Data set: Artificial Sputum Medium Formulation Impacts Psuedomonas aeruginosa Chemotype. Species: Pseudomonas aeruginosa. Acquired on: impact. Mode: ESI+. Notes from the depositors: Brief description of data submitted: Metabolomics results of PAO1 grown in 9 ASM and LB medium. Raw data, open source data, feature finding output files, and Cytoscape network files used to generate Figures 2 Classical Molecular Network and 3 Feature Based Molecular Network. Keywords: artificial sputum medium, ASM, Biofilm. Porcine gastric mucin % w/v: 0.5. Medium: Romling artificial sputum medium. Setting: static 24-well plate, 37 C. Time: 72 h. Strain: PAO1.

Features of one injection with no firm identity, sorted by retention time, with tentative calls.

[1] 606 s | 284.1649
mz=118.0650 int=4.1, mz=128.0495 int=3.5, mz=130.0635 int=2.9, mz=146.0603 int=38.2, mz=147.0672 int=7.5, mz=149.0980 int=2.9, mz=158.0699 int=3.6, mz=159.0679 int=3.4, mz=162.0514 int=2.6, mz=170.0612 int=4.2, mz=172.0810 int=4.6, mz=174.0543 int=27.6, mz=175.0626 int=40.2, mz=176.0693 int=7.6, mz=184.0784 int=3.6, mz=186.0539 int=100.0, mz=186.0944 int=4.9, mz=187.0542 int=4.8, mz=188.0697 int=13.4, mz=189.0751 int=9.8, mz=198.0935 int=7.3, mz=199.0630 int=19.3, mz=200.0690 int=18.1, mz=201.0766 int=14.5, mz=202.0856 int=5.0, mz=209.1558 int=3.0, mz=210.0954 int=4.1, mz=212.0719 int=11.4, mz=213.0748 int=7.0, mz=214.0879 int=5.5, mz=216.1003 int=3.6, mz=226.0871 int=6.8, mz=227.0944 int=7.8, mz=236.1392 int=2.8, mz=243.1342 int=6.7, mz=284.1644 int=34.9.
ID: Formula candidates: C18H22NO2+ 0.69. If right, neutral C18H21NO2, [M+H]+. If C18H22NO2+: peaks explained: 226.0871 C14H12NO2+, 202.0856 C12H12NO2+, 188.0697 C11H10NO2+, 186.0539 C11H8NO2+, 176.0693 C10H10NO2+, 174.0543 C10H8NO2+, 146.0603 C9H8NO+, 118.0650 C8H8N+.

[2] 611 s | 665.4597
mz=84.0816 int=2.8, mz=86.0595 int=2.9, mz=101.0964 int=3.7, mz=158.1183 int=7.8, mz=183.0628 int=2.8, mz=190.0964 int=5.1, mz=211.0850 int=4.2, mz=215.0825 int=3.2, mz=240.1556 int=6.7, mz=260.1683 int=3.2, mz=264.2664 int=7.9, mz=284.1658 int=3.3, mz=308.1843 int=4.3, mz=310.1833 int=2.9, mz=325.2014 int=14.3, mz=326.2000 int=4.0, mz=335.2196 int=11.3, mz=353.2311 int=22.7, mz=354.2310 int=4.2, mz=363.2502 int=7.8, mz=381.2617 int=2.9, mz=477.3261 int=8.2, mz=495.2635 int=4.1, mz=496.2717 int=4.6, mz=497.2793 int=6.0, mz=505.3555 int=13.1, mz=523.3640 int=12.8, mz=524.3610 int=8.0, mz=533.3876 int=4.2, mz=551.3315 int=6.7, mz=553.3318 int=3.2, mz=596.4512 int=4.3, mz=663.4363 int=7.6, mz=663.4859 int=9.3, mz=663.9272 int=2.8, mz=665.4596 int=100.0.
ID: Small ions: 101.0964 C6H13O+, 86.0595 C4H8NO+, 84.0816 C5H10N+.

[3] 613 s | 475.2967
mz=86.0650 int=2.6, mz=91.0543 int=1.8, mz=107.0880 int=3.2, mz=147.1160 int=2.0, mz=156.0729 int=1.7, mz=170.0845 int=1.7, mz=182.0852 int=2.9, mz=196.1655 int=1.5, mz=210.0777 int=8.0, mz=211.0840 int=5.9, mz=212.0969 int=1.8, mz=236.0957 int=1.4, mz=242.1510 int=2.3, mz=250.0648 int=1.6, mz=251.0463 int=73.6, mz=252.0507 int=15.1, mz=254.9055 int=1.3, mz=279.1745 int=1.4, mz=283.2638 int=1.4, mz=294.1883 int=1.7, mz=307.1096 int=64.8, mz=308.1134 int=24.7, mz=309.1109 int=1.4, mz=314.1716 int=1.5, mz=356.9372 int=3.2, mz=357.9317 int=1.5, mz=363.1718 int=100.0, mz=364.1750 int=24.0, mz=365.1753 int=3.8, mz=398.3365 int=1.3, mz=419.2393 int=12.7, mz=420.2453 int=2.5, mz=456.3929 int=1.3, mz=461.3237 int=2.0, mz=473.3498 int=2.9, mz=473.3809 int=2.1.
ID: C28H44O4P+; most likely C28H43O4P as [M+H]+. No structure assigned. (p = 0.88).
Annotated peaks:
  251.0463 C12H12O4P+
  307.1096 C16H20O4P+
  363.1718 C20H28O4P+
Chance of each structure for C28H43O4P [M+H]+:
  bis(2,4-ditert-butylphenyl) hydrogen phosphate, CC(C)(C)c1ccc(OP(=O)(O)Oc2ccc(C(C)(C)C)cc2C(C)(C)C)c(C(C)(C)C)c1: 30%
  bis(2,6-ditert-butylphenyl) hydrogen phosphate, CC(C)(C)c1cccc(C(C)(C)C)c1OP(=O)(O)Oc1c(C(C)(C)C)cccc1C(C)(C)C: 7%
  CC(C)(C)CC(C)(C)c1ccc(OP(=O)(O)Oc2ccc(C(C)(C)CC(C)(C)C)cc2)cc1: 4%
  bis(3,5-ditert-butylphenyl) hydrogen phosphate, CC(C)(C)c1cc(OP(=O)(O)Oc2cc(C(C)(C)C)cc(C(C)(C)C)c2)cc(C(C)(C)C)c1: 3%
  other: 56%

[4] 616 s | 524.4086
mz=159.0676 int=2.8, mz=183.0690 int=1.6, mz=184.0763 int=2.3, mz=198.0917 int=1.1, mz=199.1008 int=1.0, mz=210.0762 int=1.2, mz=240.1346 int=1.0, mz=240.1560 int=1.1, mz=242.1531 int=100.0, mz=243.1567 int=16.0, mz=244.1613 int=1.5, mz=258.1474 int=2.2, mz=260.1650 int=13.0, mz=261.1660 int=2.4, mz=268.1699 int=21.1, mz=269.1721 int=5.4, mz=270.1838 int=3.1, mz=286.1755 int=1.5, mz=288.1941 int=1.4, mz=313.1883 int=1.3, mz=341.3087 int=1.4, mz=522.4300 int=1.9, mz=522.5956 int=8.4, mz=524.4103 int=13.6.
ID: C34H54NO3+; most likely C34H53NO3 as [M+H]+. No structure assigned. This scan alone may not settle the call. (p = 0.86).
Annotated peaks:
  242.1531 C16H20NO+
  260.1650 C16H22NO2+
  268.1699 C18H22NO+
  524.4103 C34H54NO3+ precursor

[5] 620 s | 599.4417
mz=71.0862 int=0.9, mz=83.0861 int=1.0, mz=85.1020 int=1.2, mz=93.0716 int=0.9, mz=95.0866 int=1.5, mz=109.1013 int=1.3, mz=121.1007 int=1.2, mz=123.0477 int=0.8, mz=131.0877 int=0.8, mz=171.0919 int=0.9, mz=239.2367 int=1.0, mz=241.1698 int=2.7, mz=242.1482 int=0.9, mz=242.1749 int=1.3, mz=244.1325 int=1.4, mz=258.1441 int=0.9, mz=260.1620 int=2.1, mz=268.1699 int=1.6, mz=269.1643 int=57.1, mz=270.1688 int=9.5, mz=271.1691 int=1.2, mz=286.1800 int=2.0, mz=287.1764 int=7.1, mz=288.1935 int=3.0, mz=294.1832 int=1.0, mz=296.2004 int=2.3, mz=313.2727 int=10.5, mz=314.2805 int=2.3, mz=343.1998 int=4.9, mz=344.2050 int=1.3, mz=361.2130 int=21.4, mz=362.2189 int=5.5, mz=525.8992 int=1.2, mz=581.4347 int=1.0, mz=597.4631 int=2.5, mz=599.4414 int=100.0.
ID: Formula candidates: C36H59N2O5+ 0.52. If C36H59N2O5+: main product ions: 361.2130 C20H29N2O4+, 343.1998 C20H27N2O3+, 313.2727 C19H37O3+, 296.2004 C20H26NO+, 288.1935 C18H26NO2+, 287.1764 C17H23N2O2+, 269.1643 C17H21N2O+, 241.1698 C16H21N2+.

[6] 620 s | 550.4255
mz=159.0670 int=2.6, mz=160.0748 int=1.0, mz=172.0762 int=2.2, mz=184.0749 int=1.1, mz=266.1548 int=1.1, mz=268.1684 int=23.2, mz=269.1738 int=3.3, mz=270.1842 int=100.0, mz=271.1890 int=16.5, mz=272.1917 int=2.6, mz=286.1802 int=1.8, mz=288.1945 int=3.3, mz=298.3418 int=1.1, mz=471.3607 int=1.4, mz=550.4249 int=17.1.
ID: Tentative composition C36H56NO3+. (p = 0.53).
Annotated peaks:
  268.1684 C18H22NO+
  270.1842 C18H24NO+
  550.4249 C36H56NO3+ precursor
Chance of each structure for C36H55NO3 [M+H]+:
  CCCCCC=CCC=CCCCCCCCC(=O)OCCCCCCCCCc1cc(=O)c2ccccc2[nH]1 (in silico): 11%
  other: 89%

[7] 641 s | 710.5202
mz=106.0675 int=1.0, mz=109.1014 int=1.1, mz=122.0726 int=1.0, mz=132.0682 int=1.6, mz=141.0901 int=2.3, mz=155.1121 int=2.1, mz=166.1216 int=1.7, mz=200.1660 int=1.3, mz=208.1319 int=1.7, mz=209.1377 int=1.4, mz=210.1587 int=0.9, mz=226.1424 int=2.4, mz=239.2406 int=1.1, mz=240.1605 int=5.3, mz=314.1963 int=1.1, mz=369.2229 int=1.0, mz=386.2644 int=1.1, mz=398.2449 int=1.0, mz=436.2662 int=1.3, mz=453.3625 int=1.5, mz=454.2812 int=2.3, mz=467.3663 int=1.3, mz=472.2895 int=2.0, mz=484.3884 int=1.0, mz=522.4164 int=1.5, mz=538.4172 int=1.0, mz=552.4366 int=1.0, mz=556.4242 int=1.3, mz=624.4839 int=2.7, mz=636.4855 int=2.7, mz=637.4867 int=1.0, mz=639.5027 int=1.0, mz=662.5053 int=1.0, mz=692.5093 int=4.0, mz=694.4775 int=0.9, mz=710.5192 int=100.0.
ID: Losses from the precursor: H2O to 692.5093. Small ions: 109.1014 C8H13+.

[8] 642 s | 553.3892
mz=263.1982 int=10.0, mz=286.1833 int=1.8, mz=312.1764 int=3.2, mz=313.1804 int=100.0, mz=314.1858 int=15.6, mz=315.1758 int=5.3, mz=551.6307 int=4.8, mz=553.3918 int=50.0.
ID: C30H58NaO5S+; most likely C30H58O5S as [M+Na]+. No structure assigned. (p = 0.71).
Annotated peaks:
  263.1982 C15H28NaO2+
  313.1804 C15H30NaO3S+
  553.3918 C30H58NaO5S+ precursor
Chance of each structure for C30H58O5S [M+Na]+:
  Didodecyl 3,3'-sulphinylbispropionate, CCCCCCCCCCCCOC(=O)CC[S+]([O-])CCC(=O)OCCCCCCCCCCCC: 37%
  other: 63%

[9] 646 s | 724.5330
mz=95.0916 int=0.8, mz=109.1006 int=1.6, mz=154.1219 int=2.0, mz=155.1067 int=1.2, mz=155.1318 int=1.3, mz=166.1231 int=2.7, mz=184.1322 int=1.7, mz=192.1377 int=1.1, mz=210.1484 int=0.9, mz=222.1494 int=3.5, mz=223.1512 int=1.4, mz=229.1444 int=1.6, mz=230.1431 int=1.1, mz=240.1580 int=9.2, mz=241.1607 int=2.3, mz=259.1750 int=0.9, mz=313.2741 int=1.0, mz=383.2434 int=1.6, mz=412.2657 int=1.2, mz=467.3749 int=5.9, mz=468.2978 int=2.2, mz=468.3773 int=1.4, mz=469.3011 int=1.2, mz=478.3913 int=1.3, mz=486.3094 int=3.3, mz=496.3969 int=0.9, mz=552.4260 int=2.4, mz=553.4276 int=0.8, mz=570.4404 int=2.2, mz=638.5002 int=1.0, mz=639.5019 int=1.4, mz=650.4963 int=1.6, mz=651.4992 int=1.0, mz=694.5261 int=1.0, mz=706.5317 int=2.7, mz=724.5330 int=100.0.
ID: Losses from the precursor: CH2O to 694.5261. Small ions: 166.1231 C10H16NO+, 155.1067 C9H15O2+, 109.1006 C8H13+.

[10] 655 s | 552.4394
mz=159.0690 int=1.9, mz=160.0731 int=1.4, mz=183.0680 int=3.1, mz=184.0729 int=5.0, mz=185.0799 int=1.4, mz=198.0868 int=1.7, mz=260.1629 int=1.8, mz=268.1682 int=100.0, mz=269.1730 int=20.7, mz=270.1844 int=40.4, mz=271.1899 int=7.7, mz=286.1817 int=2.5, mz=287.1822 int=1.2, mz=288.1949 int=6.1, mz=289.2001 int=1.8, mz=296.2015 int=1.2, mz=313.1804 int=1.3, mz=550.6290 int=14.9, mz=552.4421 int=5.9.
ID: Tentative composition C36H58NO3+. (p = 0.65).
Annotated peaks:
  268.1682 C18H22NO+
  270.1844 C18H24NO+
  288.1949 C18H26NO2+
  552.4421 C36H58NO3+ precursor

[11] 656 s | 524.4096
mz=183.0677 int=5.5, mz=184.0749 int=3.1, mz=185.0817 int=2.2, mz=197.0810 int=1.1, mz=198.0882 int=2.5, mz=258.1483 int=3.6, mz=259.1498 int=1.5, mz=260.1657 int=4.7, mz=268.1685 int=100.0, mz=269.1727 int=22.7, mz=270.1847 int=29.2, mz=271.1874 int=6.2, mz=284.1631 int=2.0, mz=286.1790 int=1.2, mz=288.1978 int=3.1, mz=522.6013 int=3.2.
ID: Tentative composition C34H54NO3+. (p = 0.66).
Annotated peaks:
  268.1685 C18H22NO+
  270.1847 C18H24NO+

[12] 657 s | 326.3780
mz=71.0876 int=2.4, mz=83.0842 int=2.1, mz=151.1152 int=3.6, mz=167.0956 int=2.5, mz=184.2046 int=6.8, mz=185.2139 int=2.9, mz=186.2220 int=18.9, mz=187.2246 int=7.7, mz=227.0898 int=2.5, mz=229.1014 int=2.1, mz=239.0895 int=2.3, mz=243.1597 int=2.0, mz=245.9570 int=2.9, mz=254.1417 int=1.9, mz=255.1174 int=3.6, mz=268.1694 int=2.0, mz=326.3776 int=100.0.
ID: [M]+ of C22H48N; a weak lead is Didecyl-dimethylammonium, CCCCCCCCCC[N+](C)(C)CCCCCCCCCC or something close to it.

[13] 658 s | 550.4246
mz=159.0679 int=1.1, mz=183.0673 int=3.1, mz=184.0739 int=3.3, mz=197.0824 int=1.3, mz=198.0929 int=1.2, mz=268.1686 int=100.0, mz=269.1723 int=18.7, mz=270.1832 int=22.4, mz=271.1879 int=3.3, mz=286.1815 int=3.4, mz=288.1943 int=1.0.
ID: Tentative composition C36H56NO3+. (p = 0.69).
Annotated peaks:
  268.1686 C18H22NO+
  270.1832 C18H24NO+

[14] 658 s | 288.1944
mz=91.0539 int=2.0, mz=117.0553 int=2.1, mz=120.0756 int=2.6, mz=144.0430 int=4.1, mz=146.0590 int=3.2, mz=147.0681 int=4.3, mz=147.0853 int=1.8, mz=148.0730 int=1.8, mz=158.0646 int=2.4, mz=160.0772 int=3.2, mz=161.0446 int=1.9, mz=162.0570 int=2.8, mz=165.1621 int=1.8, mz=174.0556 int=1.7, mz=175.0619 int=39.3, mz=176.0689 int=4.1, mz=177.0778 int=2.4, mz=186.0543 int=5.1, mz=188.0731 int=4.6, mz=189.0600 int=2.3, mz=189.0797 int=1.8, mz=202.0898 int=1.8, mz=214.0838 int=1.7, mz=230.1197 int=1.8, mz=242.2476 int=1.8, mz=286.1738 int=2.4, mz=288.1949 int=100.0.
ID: Composition C18H26NO2+; not identified further. This scan alone may not settle the call. (p = 0.95).
Annotated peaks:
  91.0539 C7H7+
  146.0590 C9H8NO+
  147.0681 C9H9NO+•
  174.0556 C10H8NO2+
  175.0619 C10H9NO2+•
  288.1949 C18H26NO2+ precursor

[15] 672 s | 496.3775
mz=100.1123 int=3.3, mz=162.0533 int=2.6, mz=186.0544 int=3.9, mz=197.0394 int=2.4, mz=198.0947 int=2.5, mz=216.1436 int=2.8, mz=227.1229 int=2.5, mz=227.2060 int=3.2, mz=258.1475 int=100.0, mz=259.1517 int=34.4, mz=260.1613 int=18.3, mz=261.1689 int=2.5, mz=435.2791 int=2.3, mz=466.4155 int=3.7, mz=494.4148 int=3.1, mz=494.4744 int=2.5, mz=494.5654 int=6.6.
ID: Tentative composition C32H50NO3+. (p = 0.66).
Annotated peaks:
  258.1475 C16H20NO2+

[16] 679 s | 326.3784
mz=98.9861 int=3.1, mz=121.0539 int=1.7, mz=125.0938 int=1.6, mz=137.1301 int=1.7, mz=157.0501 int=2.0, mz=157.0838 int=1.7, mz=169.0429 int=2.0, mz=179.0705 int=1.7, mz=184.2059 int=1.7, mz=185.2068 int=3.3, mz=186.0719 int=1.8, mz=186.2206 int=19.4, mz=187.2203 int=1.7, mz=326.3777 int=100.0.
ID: [M]+ of C22H48N; probably Didecyl-dimethylammonium, CCCCCCCCCC[N+](C)(C)CCCCCCCCCC or a near isomer. (p = 0.82).
Annotated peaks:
  184.2059 C12H26N+
  186.2206 C12H28N+
  326.3777 C22H48N+ precursor
Chance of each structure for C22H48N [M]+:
  Didecyl-dimethylammonium, CCCCCCCCCC[N+](C)(C)CCCCCCCCCC: 34%
  other: 66%
